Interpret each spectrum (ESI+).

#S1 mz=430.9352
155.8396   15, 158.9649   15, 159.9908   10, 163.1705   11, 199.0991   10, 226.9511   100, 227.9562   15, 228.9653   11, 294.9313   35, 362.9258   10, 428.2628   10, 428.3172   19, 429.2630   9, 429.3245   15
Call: Reads as inorganic or metal-containing ion. This scan alone may not settle the call. It comes off at 9.9 min.

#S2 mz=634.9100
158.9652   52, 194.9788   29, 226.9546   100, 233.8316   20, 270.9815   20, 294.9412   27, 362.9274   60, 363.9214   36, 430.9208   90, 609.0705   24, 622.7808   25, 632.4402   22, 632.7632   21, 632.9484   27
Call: Reads as inorganic or metal-containing ion. It comes off at 10.1 min.

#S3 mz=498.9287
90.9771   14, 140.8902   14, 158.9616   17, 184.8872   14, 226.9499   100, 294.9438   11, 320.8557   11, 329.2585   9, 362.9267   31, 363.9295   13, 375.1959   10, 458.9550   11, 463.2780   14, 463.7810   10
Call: Reads as inorganic or metal-containing ion. It comes off at 10.1 min.

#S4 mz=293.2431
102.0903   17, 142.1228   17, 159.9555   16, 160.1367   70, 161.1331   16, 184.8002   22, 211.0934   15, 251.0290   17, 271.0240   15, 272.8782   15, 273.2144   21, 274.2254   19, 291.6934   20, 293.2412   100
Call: Best ion formula, uncertain: C14H33N2O4+. Some main peaks are unassigned, so the spectrum may be mixed. It comes off at 1.2 min.

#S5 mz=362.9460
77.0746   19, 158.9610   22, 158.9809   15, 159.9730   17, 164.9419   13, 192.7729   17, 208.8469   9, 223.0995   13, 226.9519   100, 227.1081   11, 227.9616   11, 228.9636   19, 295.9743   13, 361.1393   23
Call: Reads as inorganic or metal-containing ion. It comes off at 10.1 min.

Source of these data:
Source: Homo sapiens
MS platform: maXis
Preparation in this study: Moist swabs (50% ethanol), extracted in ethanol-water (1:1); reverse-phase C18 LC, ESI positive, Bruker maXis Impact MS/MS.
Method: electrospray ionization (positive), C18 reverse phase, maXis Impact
Clinical group: healthy
Extract: ethanol-water (1:1)
Material: skin swab
Project: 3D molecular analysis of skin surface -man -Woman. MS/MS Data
